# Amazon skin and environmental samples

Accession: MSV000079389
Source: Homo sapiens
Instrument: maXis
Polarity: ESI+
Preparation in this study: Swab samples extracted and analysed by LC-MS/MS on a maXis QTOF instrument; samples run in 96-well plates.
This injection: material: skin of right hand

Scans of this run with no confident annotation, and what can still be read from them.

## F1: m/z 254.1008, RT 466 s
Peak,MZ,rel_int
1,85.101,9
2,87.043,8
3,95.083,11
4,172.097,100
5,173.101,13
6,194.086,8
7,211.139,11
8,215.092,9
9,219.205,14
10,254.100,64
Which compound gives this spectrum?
Likely formula C10H17NO5 ([M+Na]+, ion C10H17NNaO5+). Likely class: Carboxylic acids and derivatives. A better scan would help confirm this.
Ranked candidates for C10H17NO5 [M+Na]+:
2-[acetyl(2-acetyloxyethyl)amino]ethyl acetate, CC(=O)OCCN(CCOC(C)=O)C(C)=O, p=0.34
(2-acetamido-3-acetyloxybutyl) acetate, CC(=O)NC(COC(C)=O)C(C)OC(C)=O, p=0.03
other, p=0.63
Assigned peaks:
85.101 C6H13+
87.043 C4H7O2+
172.097 C8H14NO3+
215.092 C10H15O5+
254.100 C10H17NNaO5+ precursor

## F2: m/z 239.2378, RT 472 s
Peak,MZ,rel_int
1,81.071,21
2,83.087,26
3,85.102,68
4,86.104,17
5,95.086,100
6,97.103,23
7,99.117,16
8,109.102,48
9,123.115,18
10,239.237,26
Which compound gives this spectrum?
Likely formula C16H32O2 ([M+H-H2O]+, ion C16H31O+). Likely class: Fatty Acyls. A better scan would help confirm this.
Ranked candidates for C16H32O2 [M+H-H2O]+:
Palmitic acid, CCCCCCCCCCCCCCCC(=O)O, p=0.42
2,3-dimethyltetradecanoic acid, CCCCCCCCCCCC(C)C(C)C(=O)O, p=0.03
other, p=0.55
Assigned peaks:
85.102 C6H13+
95.086 C7H11+
99.117 C7H15+
109.102 C8H13+
239.237 C16H31O+ precursor

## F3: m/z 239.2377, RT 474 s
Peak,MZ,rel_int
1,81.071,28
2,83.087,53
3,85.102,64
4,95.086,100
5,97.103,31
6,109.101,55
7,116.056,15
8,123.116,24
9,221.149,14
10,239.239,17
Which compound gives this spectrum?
[M+H-H2O]+ of C16H32O2; a weak lead is Palmitic acid, CCCCCCCCCCCCCCCC(=O)O or something close to it.

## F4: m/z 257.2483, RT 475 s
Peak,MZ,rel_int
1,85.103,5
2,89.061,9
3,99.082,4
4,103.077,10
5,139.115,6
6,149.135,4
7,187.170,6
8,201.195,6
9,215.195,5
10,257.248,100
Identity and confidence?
Best ion formula, uncertain: C16H33O2+.

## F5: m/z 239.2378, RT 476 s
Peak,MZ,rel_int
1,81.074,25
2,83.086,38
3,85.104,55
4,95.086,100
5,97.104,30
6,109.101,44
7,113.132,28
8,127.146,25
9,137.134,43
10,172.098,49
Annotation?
Best ion formula, uncertain: C16H31O+. Some main peaks are unassigned, so the spectrum may be mixed.

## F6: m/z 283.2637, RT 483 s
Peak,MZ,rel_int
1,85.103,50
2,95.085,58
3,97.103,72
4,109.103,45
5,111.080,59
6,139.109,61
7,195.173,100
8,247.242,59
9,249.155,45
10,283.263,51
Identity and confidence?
Ion formula C18H35O2+; adduct and structure open. Some main peaks are unassigned, so the spectrum may be mixed.

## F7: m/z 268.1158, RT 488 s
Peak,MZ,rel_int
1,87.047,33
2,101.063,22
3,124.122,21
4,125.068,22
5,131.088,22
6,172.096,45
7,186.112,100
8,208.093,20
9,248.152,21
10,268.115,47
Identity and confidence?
Best ion formula, uncertain: C11H19NNaO5+.

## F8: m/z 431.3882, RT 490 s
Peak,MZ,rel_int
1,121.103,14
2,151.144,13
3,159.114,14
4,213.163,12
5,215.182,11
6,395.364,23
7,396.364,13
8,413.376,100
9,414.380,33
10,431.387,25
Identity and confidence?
Best ion formula, uncertain: C29H51O2+. A better scan would help confirm this.

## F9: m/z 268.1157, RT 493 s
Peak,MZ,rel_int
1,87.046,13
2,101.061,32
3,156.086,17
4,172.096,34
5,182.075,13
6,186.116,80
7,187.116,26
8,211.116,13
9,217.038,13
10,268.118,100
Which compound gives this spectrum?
No formula scored well. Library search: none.

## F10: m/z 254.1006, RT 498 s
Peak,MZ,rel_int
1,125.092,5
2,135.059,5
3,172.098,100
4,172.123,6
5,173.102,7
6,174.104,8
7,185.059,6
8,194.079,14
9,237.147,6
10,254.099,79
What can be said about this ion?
Tentatively 2-[acetyl(2-acetyloxyethyl)amino]ethyl acetate, CC(=O)OCCN(CCOC(C)=O)C(C)=O (C10H17NO5, [M+Na]+). Likely class: Carboxylic acids and derivatives. A better scan would help confirm this.
Ranked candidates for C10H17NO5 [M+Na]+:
2-[acetyl(2-acetyloxyethyl)amino]ethyl acetate, CC(=O)OCCN(CCOC(C)=O)C(C)=O, p=0.54
other, p=0.46
Assigned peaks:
172.098 C8H14NO3+
194.079 C8H13NNaO3+
254.099 C10H17NNaO5+ precursor

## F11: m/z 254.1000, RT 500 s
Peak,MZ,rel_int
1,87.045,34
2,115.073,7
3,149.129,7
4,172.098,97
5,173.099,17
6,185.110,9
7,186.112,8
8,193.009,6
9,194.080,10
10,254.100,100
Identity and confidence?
Ion formula C10H17NNaO5+; adduct and structure open. A better scan would help confirm this.

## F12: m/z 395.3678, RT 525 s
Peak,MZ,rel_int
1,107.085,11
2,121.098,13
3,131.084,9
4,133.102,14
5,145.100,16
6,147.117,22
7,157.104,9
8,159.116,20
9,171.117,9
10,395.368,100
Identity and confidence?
Ion formula C29H47+; adduct and structure open.

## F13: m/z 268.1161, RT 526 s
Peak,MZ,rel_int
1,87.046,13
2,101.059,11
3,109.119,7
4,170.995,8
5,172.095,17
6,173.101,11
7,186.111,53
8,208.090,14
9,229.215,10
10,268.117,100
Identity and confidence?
Likely formula C11H19NO5 ([M+Na]+, ion C11H19NNaO5+). Likely class: Carboxylic acids and derivatives.
Ranked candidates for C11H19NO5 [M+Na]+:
CC(=O)OCCCN(CCOC(C)=O)C(C)=O (in silico), p=0.11
CC(=O)OCCN1CCC(O)C1COC(C)=O, p=0.05
other, p=0.84
Assigned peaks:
101.059 C5H9O2+
172.095 C6H15NNaO3+
186.111 C9H16NO3+
268.117 C11H19NNaO5+ precursor

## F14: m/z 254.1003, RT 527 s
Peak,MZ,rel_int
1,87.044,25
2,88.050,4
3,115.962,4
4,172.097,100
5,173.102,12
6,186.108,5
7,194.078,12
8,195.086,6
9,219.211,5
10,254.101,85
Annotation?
Tentatively 2-[acetyl(2-acetyloxyethyl)amino]ethyl acetate, CC(=O)OCCN(CCOC(C)=O)C(C)=O (C10H17NO5, [M+Na]+).
Ranked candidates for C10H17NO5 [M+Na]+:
2-[acetyl(2-acetyloxyethyl)amino]ethyl acetate, CC(=O)OCCN(CCOC(C)=O)C(C)=O, p=0.61
other, p=0.39
Assigned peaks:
87.044 C4H7O2+
172.097 C8H14NO3+
194.078 C8H13NNaO3+
254.101 C10H17NNaO5+ precursor

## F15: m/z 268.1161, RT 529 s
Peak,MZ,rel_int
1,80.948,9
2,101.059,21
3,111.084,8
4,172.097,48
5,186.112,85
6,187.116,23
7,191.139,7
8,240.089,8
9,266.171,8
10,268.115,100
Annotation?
Likely formula C11H19NO5 ([M+Na]+, ion C11H19NNaO5+). A better scan would help confirm this.
Ranked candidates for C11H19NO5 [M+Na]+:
CC(=O)OCCCN(CCOC(C)=O)C(C)=O (in silico), p=0.08
CC(=O)OCCN1CCC(O)C1COC(C)=O, p=0.04
other, p=0.88
Assigned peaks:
101.059 C5H9O2+
172.097 C8H14NO3+
186.112 C9H16NO3+
268.115 C11H19NNaO5+ precursor

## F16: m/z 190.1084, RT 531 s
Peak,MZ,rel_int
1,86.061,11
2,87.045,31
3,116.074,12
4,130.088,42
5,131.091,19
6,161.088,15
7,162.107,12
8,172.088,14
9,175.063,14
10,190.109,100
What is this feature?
Ion formula C8H16NO4+; adduct and structure open. A better scan would help confirm this. Some main peaks are unassigned, so the spectrum may be mixed.

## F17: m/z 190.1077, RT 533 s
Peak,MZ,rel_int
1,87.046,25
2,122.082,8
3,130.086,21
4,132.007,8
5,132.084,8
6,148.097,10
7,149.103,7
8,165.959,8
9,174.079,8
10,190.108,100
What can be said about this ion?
Ion formula C8H16NO4+; adduct and structure open.

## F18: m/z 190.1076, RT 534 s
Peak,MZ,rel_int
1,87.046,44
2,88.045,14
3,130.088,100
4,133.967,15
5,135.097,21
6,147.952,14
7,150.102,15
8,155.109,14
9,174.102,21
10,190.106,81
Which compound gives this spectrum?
No formula scored well. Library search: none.

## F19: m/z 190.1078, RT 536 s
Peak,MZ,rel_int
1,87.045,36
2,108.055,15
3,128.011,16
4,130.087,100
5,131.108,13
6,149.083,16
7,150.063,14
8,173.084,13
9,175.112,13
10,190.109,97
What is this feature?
Mass differences fit C2H4O2 to 130.087. Low-mass fragments fit 130.087 C6H12NO2+, 108.055 C5H6N3+. No formula scored well. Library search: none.

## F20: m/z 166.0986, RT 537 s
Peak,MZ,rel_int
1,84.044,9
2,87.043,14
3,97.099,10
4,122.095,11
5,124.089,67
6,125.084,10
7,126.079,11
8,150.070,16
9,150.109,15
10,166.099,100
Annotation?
Low-mass fragments fit 84.044 C4H6NO+. Tentative formulas, best first: C8H12N3O+ (55% of fragment height). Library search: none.

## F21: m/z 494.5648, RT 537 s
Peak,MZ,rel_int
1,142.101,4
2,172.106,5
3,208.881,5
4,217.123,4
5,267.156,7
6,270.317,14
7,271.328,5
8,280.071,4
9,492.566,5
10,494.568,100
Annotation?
Best ion formula, uncertain: C34H72N+. A better scan would help confirm this.

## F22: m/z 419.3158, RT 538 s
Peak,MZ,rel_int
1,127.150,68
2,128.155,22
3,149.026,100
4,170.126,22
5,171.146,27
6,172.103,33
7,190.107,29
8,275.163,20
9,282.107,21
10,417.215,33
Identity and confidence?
Best ion formula, uncertain: C26H43O4+. Some main peaks are unassigned, so the spectrum may be mixed.

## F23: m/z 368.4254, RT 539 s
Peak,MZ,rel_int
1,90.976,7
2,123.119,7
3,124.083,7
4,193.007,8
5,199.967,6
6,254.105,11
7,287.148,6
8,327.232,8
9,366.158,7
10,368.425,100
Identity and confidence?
Best ion formula, uncertain: C25H54N+.

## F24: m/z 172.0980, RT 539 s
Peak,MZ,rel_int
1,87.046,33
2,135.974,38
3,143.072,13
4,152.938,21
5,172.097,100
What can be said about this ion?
Best ion formula, uncertain: C8H14NO3+. A better scan would help confirm this.

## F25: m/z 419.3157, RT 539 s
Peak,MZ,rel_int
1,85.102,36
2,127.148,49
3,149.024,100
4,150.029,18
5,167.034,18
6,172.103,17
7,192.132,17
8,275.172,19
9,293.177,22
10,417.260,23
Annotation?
Ion formula C26H43O4+; adduct and structure open. Some main peaks are unassigned, so the spectrum may be mixed.

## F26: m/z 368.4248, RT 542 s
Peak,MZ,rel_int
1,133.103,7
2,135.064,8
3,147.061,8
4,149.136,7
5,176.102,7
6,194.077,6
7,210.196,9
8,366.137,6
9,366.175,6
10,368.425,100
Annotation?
Best ion formula, uncertain: C25H54N+.

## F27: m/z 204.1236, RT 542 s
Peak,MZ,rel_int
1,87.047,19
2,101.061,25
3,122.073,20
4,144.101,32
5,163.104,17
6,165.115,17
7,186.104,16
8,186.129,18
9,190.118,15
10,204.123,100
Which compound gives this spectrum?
Best ion formula, uncertain: C9H18NO4+.

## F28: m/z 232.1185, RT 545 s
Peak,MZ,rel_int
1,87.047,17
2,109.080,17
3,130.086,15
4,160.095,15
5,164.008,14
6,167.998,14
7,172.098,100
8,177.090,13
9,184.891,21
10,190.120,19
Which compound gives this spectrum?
Best ion formula, uncertain: C10H18NO5+.

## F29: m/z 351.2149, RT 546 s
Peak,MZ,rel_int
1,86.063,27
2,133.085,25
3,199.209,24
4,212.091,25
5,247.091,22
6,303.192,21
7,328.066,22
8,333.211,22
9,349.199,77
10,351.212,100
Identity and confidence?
No formula scored well. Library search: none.

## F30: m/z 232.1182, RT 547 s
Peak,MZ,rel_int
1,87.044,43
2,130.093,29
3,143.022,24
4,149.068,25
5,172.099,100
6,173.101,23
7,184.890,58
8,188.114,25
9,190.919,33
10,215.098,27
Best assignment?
Best ion formula, uncertain: C10H18NO5+. A better scan would help confirm this. Some main peaks are unassigned, so the spectrum may be mixed.

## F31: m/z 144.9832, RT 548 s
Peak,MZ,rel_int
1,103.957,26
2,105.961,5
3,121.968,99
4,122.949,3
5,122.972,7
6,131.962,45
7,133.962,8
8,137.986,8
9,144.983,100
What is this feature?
Likely inorganic or metal-containing ion.

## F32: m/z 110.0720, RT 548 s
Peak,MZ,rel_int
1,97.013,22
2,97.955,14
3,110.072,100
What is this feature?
Best ion formula, uncertain: C5H8N3+. A better scan would help confirm this.

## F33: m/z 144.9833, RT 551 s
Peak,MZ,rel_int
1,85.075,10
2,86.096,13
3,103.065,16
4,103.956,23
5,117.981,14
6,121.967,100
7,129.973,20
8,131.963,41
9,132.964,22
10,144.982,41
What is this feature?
Reads as iron adduct ion (FeC3H7NO2+).

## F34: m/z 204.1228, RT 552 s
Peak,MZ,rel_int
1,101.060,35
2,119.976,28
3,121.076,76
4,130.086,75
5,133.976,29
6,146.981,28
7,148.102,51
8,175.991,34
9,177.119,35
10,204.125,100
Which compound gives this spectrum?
Low-mass fragments fit 121.076 C7H9N2+, 101.060 C5H9O2+. No formula scored well. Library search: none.
